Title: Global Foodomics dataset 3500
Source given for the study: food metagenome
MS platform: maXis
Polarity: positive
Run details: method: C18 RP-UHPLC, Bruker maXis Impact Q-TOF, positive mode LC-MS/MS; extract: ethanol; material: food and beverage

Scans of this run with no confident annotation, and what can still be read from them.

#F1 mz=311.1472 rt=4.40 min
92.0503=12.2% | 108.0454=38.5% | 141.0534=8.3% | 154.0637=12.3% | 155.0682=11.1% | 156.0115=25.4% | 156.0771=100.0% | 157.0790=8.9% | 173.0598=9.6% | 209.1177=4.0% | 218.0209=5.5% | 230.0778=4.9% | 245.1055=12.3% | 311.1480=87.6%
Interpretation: Possibly a dimer of the ion at 156.0771. Small ions: 156.0771 C6H10N3O2+, 108.0454 C6H6NO+, 92.0503 C6H6N+.

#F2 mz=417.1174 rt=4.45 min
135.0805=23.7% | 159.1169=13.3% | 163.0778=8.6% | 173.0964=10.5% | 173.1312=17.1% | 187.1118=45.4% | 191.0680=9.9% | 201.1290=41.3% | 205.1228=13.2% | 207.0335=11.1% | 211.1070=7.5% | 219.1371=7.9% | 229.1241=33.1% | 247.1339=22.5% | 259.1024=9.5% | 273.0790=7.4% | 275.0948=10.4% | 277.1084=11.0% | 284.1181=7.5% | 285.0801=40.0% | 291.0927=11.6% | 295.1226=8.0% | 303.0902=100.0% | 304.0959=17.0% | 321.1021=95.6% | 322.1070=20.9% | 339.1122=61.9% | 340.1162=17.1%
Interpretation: Tentative composition C19H22NaO9+. Some main peaks are unassigned, so the spectrum may be mixed.

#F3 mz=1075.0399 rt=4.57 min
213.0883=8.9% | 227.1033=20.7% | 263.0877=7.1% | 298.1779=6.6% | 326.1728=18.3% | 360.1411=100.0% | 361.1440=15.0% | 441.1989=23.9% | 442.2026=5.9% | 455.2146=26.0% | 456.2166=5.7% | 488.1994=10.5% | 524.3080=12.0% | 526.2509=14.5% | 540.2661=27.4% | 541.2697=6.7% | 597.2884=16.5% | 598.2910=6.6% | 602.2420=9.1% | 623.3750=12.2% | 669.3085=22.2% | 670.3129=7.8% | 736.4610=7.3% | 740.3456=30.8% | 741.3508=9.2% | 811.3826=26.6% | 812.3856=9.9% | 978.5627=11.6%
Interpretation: Tentative composition C69H136NO6+. Some main peaks are unassigned, so the spectrum may be mixed.

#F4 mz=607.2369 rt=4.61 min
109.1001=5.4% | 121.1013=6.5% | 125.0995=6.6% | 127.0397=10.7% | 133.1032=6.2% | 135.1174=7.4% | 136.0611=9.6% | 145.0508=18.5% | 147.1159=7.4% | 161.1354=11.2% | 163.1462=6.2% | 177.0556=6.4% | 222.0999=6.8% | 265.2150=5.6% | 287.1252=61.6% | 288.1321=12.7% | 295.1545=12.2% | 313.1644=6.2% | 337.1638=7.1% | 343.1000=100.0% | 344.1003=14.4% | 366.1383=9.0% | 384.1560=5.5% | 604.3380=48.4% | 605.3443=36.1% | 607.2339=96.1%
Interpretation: Small ions: 135.1174 C10H15+, 127.0397 C6H7O3+, 121.1013 C9H13+.

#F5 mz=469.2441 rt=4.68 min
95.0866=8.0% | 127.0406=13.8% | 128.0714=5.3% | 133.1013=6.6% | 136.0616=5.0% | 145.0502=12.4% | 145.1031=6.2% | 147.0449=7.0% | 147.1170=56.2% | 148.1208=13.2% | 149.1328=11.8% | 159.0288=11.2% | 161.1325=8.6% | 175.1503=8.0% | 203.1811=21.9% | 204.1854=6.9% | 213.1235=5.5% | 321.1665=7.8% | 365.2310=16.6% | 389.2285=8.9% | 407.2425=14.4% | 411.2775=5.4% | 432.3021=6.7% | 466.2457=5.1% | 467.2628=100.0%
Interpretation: Assigned ions: 203.1811 C15H23+, 147.1170 C11H15+. Tentative composition C24H37O9+.

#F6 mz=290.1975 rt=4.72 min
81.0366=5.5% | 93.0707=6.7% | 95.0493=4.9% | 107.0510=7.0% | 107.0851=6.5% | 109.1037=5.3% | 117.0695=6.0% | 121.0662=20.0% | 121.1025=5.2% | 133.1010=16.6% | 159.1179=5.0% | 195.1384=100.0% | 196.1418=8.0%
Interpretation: Ranked ion formulas (unconfirmed): C14H28NO5+, score 0.67. Under C14H28NO5+: assigned ions: 195.1384 C12H19O2+, 159.1179 C12H15+, 133.1010 C10H13+, 121.1025 C9H13+, 121.0662 C8H9O+, 93.0707 C7H9+.

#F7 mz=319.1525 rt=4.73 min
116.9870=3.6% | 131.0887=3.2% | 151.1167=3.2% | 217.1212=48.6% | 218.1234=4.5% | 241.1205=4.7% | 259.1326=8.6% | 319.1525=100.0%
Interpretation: Tentative composition C16H24NaO5+.

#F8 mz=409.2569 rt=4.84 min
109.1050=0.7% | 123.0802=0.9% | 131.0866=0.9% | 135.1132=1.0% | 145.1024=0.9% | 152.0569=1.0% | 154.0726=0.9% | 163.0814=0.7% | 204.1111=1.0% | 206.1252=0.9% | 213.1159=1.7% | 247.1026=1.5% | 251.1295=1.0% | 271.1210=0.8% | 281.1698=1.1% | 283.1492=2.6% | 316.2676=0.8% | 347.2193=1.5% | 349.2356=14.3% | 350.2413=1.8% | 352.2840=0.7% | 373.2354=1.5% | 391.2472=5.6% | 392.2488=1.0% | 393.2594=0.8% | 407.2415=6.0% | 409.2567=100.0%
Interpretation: Tentative composition C21H38NaO6+. This scan alone may not settle the call.
